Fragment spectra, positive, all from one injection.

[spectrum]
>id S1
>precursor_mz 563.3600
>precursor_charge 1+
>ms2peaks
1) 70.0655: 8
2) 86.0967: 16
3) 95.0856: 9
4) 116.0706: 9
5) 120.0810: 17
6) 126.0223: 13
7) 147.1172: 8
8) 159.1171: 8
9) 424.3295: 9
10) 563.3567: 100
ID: Fragments with one fitting formula: 159.1171 C12H15+, 147.1172 C11H15+, 120.0810 C8H10N+, 116.0706 C5H10NO2+, 95.0856 C7H11+, 86.0967 C5H12N+, 70.0655 C4H8N+. Commonly read as 120.0810 (phenylalanine immonium), 86.0967 (leucine or isoleucine immonium), 70.0655 (proline immonium), though other structures fit. No confident formula. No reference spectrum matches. Eluted at 194 s.

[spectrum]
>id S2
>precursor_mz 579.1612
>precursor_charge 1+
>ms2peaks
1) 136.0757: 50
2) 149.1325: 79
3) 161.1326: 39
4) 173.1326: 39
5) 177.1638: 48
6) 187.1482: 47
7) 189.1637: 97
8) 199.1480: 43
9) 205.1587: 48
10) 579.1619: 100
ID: Fragments with one fitting formula: 173.1326 C13H17+, 161.1326 C12H17+, 149.1325 C11H17+. No confident formula. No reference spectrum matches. Eluted at 194 s.

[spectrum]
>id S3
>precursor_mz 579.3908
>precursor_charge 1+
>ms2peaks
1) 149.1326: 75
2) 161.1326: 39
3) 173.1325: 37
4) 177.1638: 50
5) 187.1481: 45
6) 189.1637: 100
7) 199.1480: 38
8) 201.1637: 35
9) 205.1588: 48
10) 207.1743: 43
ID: Fragments with one fitting formula: 173.1325 C13H17+, 161.1326 C12H17+, 149.1326 C11H17+. No confident formula. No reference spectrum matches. Eluted at 195 s.

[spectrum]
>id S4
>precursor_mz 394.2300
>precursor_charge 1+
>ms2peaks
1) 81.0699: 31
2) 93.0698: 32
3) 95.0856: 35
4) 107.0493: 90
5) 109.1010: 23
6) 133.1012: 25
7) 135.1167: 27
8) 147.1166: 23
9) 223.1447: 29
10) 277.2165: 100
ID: Fragments with one fitting formula: 147.1166 C11H15+, 135.1167 C10H15+, 133.1012 C10H13+, 109.1010 C8H13+, 95.0856 C7H11+, 93.0698 C7H9+, 81.0699 C6H9+. No confident formula. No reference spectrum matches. Eluted at 196 s.

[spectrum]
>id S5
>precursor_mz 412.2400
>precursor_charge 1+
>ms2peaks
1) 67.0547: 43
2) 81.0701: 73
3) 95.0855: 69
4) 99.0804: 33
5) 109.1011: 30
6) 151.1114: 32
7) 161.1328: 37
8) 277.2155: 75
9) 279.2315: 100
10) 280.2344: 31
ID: Ion C18H38NO7S+, likely [M+NH4]+ of C18H34O7S; structure open. Eluted at 196 s.
Fragment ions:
- m/z 67.0547 C5H7+
- m/z 81.0701 C6H9+
- m/z 95.0855 C7H11+
- m/z 99.0804 C6H11O+
- m/z 109.1011 C8H13+
- m/z 151.1114 C10H15O+
- m/z 161.1328 C12H17+

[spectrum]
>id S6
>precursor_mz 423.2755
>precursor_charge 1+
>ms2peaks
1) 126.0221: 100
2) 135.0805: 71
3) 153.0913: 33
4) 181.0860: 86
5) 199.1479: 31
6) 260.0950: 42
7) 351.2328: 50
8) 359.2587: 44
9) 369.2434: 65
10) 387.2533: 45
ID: Ion C24H39O6+, likely [M+H]+ of C24H38O6; structure open. This scan alone may not settle the call. Eluted at 197 s.
Fragment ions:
- m/z 135.0805 C9H11O+
- m/z 153.0913 C9H13O2+
- m/z 181.0860 C10H13O3+
- m/z 199.1479 C15H19+
- m/z 351.2328 C24H31O2+ (H8O4 lost)
- m/z 359.2587 C23H35O3+ (CH2O2 + H2O lost)
- m/z 369.2434 C24H33O3+ (3 H2O lost)
- m/z 387.2533 C24H35O4+ (2 H2O lost)

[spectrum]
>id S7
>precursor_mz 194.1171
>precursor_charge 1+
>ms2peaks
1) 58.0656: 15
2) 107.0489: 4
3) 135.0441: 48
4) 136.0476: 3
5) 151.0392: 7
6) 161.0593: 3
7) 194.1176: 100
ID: Ion C11H16NO2+, likely [M]+ of C11H16NO2; structure open. Eluted at 197 s.
Fragment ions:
- m/z 58.0656 C3H8N+
- m/z 107.0489 C7H7O+ (C4H9NO lost)
- m/z 135.0441 C8H7O2+ (C3H9N lost)
- m/z 194.1176 precursor
Candidates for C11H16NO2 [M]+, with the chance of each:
- (4-carboxyphenyl)methyl-trimethylazanium, C[N+](C)(C)Cc1ccc(C(=O)O)cc1 0.55
- (3-carboxyphenyl)methyl-trimethylazanium, C[N+](C)(C)Cc1cccc(C(=O)O)c1 0.06
- none of these 0.39

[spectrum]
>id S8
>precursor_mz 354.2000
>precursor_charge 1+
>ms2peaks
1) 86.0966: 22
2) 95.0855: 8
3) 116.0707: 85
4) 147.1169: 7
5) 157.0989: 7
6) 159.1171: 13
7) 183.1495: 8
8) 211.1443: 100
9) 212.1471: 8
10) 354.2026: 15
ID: Ion C17H28N3O5+, likely [M+H]+ of C17H27N3O5; structure open. Eluted at 197 s.
Fragment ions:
- m/z 86.0966 C5H12N+
- m/z 95.0855 C7H11+
- m/z 116.0707 C5H10NO2+
- m/z 147.1169 C11H15+
- m/z 159.1171 C12H15+
- m/z 183.1495 C10H19N2O+
- m/z 211.1443 C11H19N2O2+
- m/z 354.2026 precursor

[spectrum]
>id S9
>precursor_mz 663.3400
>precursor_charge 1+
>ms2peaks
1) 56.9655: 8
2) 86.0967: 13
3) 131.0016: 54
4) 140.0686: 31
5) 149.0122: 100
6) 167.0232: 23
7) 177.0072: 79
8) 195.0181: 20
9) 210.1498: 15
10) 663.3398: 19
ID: Fragments with one fitting formula: 86.0967 C5H12N+. No confident formula. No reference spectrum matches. Eluted at 198 s.

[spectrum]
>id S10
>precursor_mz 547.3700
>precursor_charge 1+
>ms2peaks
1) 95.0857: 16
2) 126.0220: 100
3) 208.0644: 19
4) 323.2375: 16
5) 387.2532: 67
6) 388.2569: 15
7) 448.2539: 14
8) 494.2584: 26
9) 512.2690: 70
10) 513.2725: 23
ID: Fragments with one fitting formula: 95.0857 C7H11+. No confident formula. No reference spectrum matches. Eluted at 198 s.

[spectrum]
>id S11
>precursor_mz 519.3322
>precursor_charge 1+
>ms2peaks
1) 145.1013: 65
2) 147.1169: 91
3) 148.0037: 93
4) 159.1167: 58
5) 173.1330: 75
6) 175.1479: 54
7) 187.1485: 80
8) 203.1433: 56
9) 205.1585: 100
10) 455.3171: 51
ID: Best ion formula, uncertain: C30H47O7+. Eluted at 200 s.
Fragment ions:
- m/z 145.1013 C11H13+
- m/z 147.1169 C11H15+
- m/z 159.1167 C12H15+
- m/z 173.1330 C13H17+
- m/z 175.1479 C13H19+
- m/z 187.1485 C14H19+
- m/z 203.1433 C14H19O+
- m/z 205.1585 C14H21O+
- m/z 455.3171 C29H43O4+ (CH2O2 + H2O lost)

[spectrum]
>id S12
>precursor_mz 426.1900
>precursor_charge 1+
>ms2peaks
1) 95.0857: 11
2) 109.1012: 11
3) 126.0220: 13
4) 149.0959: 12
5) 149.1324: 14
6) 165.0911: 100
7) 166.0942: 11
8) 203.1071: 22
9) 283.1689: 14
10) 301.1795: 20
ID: Best ion formula, uncertain: C21H32NO6S+. Eluted at 201 s.
Fragment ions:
- m/z 95.0857 C7H11+
- m/z 109.1012 C8H13+
- m/z 126.0220 C2H8NO3S+
- m/z 149.0959 C10H13O+
- m/z 149.1324 C11H17+
- m/z 165.0911 C10H13O2+
- m/z 203.1071 C13H15O2+
- m/z 283.1689 C19H23O2+
- m/z 301.1795 C19H25O3+

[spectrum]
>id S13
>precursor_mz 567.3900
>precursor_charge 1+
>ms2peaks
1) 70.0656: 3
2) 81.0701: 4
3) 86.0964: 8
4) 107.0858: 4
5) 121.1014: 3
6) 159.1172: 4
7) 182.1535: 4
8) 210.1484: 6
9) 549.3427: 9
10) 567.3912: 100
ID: Fragments with one fitting formula: 159.1172 C12H15+, 121.1014 C9H13+, 107.0858 C8H11+, 86.0964 C5H12N+, 81.0701 C6H9+, 70.0656 C4H8N+. Commonly read as 86.0964 (leucine or isoleucine immonium), 70.0656 (proline immonium), though other structures fit. No confident formula. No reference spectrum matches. Eluted at 201 s.

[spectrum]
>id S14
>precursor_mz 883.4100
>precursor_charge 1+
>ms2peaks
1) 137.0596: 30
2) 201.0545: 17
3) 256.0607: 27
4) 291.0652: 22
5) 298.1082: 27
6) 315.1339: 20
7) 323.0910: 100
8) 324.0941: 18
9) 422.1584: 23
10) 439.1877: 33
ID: No confident formula. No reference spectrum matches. Eluted at 201 s.

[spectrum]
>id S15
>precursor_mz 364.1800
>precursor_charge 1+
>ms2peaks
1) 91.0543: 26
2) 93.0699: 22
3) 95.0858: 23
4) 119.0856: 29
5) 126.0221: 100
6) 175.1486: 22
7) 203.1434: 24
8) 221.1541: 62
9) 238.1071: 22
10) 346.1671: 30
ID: A weak lead: FA 14:2;O2 amide of taurine, C16H29NO6S, [M+H]+. Eluted at 201 s.
Fragment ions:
- m/z 91.0543 C7H7+
- m/z 93.0699 C7H9+
- m/z 95.0858 C7H11+
- m/z 119.0856 C9H11+
- m/z 126.0221 C2H8NO3S+
- m/z 175.1486 C13H19+
- m/z 203.1434 C14H19O+
- m/z 221.1541 C14H21O2+
- m/z 346.1671 C16H28NO5S+ (H2O lost)

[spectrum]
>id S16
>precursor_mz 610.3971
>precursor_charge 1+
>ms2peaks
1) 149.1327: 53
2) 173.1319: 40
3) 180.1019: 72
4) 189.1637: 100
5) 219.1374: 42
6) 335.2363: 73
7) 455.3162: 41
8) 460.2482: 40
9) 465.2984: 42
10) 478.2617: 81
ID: Fragments with one fitting formula: 149.1327 C11H17+. No confident formula. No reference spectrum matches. Eluted at 203 s.

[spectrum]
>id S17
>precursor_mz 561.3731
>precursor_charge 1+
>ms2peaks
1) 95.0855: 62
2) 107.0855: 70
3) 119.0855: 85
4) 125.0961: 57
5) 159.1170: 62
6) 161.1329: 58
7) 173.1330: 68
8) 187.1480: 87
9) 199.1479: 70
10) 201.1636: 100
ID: Fragments with one fitting formula: 173.1330 C13H17+, 161.1329 C12H17+, 159.1170 C12H15+, 119.0855 C9H11+, 107.0855 C8H11+, 95.0855 C7H11+. Ranked ion formulas (unconfirmed): C40H49O2+ 0.32. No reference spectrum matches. Eluted at 203 s.

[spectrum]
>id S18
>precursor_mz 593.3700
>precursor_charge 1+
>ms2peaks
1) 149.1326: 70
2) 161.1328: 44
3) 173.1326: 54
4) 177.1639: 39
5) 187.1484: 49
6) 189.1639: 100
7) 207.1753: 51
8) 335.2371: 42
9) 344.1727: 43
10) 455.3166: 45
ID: Fragments with one fitting formula: 173.1326 C13H17+, 161.1328 C12H17+, 149.1326 C11H17+. No confident formula. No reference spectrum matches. Eluted at 204 s.

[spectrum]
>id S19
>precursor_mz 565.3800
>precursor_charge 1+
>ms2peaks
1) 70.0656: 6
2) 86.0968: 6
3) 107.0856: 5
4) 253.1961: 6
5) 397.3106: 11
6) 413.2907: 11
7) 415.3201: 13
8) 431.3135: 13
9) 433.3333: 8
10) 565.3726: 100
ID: Fragments with one fitting formula: 107.0856 C8H11+, 86.0968 C5H12N+, 70.0656 C4H8N+. Commonly read as 86.0968 (leucine or isoleucine immonium), 70.0656 (proline immonium), though other structures fit. No confident formula. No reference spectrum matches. Eluted at 204 s.

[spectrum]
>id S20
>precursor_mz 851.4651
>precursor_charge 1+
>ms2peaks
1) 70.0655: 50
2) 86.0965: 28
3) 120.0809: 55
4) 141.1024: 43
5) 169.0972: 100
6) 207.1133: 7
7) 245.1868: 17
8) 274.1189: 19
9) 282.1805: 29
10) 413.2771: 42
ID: Ion C43H63N8O10+, likely [M+H]+ of C43H62N8O10; structure open. Eluted at 204 s.
Fragment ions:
- m/z 70.0655 C4H8N+
- m/z 86.0965 C5H12N+
- m/z 120.0809 C8H10N+
- m/z 141.1024 C7H13N2O+
- m/z 169.0972 C8H13N2O2+
- m/z 207.1133 C11H15N2O2+
- m/z 245.1868 C12H25N2O3+
- m/z 274.1189 C14H16N3O3+
- m/z 282.1805 C14H24N3O3+
Candidates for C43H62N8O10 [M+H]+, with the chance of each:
- CC(C)CC(NC(=O)C(CC(C)C)NC(=O)C(C)NC(=O)C1CCCN1C(=O)C(Cc1ccccc1)NC(=O)CNC(=O)C(CO)NC(=O)C(N)Cc1ccccc1)C(=O)O (in silico) 0.10
- none of these 0.90

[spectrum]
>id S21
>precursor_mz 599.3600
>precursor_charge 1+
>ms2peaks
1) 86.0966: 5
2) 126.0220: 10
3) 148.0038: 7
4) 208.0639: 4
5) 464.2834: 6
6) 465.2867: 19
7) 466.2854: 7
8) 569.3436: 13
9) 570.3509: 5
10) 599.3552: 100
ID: Fragments with one fitting formula: 86.0966 C5H12N+. Commonly read as 86.0966 (leucine or isoleucine immonium), though other structures fit. No confident formula. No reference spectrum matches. Eluted at 205 s.

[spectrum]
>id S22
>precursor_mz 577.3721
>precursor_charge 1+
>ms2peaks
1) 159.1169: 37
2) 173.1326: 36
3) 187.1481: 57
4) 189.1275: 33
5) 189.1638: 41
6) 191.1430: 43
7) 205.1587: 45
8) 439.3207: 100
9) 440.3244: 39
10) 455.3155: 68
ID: Fragments with one fitting formula: 173.1326 C13H17+, 159.1169 C12H15+. No confident formula. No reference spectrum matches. Eluted at 205 s.

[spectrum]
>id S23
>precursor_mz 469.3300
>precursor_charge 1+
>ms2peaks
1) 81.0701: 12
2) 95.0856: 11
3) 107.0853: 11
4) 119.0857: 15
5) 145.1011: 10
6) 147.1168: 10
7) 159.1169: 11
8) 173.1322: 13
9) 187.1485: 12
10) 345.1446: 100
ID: Composition C30H45O4+; not identified further. Class: Prenol lipids. Eluted at 205 s.
Fragment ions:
- m/z 81.0701 C6H9+
- m/z 95.0856 C7H11+
- m/z 107.0853 C8H11+
- m/z 119.0857 C9H11+
- m/z 145.1011 C11H13+
- m/z 147.1168 C11H15+
- m/z 159.1169 C12H15+
- m/z 173.1322 C13H17+
- m/z 187.1485 C14H19+

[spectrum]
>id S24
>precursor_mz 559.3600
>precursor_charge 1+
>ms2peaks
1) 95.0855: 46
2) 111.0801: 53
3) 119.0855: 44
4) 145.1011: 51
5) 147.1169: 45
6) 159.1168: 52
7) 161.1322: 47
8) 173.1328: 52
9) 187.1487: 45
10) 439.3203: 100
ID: Best ion formula, uncertain: C33H51O7+. Eluted at 205 s.
Fragment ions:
- m/z 95.0855 C7H11+
- m/z 111.0801 C7H11O+
- m/z 119.0855 C9H11+
- m/z 145.1011 C11H13+
- m/z 147.1169 C11H15+
- m/z 159.1168 C12H15+
- m/z 161.1322 C12H17+
- m/z 173.1328 C13H17+
- m/z 187.1487 C14H19+
- m/z 439.3203 C29H43O3+

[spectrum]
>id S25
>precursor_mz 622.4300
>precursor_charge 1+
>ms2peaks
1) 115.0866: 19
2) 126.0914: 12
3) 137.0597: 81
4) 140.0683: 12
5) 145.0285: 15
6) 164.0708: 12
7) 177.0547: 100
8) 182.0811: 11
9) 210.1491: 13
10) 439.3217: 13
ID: Fragments with one fitting formula: 115.0866 C5H11N2O+. No confident formula. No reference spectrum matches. Eluted at 205 s.

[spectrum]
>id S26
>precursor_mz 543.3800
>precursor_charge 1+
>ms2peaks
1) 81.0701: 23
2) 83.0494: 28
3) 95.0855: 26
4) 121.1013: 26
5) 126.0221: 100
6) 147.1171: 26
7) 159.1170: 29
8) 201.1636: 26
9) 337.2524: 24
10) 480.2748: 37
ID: Fragments with one fitting formula: 159.1170 C12H15+, 147.1171 C11H15+, 121.1013 C9H13+, 95.0855 C7H11+, 81.0701 C6H9+. No confident formula. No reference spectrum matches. Eluted at 206 s.

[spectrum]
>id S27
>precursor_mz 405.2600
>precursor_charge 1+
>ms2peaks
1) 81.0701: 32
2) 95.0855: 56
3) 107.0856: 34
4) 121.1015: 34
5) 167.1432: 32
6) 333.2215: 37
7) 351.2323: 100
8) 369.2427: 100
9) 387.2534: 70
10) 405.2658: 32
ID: Ion C24H37O5+, likely [M+H]+ of C24H36O5; structure open. Class: Steroids and steroid derivatives. Eluted at 206 s.
Fragment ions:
- m/z 81.0701 C6H9+
- m/z 95.0855 C7H11+
- m/z 107.0856 C8H11+
- m/z 121.1015 C9H13+
- m/z 167.1432 C11H19O+
- m/z 333.2215 C24H29O+ (H8O4 lost)
- m/z 351.2323 C24H31O2+ (3 H2O lost)
- m/z 369.2427 C24H33O3+ (2 H2O lost)
- m/z 387.2534 C24H35O4+ (H2O lost)
- m/z 405.2658 precursor

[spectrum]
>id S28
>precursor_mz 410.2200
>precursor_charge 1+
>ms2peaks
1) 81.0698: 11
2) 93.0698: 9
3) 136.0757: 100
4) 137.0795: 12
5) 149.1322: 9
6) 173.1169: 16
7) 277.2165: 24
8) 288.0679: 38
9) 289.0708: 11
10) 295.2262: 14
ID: Fragments with one fitting formula: 149.1322 C11H17+, 93.0698 C7H9+, 81.0698 C6H9+. No confident formula. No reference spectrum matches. Eluted at 207 s.

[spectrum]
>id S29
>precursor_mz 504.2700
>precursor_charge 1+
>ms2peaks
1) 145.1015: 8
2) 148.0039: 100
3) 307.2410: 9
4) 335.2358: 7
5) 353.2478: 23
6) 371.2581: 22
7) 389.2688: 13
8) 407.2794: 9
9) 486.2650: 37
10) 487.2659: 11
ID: Fragments with one fitting formula: 145.1015 C11H13+. No confident formula. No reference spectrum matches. Eluted at 207 s.

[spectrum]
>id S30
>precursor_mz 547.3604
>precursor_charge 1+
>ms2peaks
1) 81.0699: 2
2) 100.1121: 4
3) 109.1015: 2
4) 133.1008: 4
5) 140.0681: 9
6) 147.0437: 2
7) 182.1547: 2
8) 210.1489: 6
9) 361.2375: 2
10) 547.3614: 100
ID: Fragments with one fitting formula: 133.1008 C10H13+, 109.1015 C8H13+, 100.1121 C6H14N+, 81.0699 C6H9+. No confident formula. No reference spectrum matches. Eluted at 208 s.

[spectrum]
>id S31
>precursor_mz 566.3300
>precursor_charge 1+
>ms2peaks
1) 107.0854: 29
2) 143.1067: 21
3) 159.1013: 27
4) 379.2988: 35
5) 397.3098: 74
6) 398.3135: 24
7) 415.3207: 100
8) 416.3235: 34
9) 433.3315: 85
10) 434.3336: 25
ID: Fragments with one fitting formula: 107.0854 C8H11+. No confident formula. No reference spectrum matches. Eluted at 208 s.

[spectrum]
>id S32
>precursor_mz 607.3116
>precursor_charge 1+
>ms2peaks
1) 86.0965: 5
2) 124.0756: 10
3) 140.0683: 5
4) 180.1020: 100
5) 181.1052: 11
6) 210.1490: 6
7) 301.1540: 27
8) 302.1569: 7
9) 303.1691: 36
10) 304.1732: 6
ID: Best ion formula, uncertain: C33H43N4O7+. Class: Tetrapyrroles and derivatives. Eluted at 208 s.
Fragment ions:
- m/z 86.0965 C5H12N+
- m/z 124.0756 C7H10NO+
- m/z 180.1020 C10H14NO2+
- m/z 210.1490 C12H20NO2+
- m/z 301.1540 C17H21N2O3+
- m/z 303.1691 C17H23N2O3+

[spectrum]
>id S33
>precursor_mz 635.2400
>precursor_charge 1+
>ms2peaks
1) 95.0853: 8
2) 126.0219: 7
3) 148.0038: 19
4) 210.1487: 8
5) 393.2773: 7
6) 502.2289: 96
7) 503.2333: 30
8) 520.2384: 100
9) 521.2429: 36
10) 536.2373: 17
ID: Fragments with one fitting formula: 95.0853 C7H11+. No confident formula. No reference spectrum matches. Eluted at 209 s.

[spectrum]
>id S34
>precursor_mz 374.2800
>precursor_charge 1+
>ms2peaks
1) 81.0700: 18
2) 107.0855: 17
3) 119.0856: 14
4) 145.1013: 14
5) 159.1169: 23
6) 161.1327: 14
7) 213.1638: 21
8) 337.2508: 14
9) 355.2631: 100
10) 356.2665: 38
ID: Fragments with one fitting formula: 161.1327 C12H17+, 159.1169 C12H15+, 145.1013 C11H13+, 119.0856 C9H11+, 107.0855 C8H11+, 81.0700 C6H9+. No confident formula. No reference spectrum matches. Eluted at 210 s.

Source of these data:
Source: Mus musculus
MS platform: Q Exactive
Preparation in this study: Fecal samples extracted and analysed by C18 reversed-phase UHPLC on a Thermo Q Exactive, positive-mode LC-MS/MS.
Material: feces
Time: before sleep disruption
Treatment: control (no sleep disruption)
Strain: C57BL/6N
Method: C18 RP UHPLC, Q Exactive, positive mode
Medium: high-fat diet
Latitude and longitude as deposited: 42.06 N, 87.67 W
Title: ONR MouseStudy
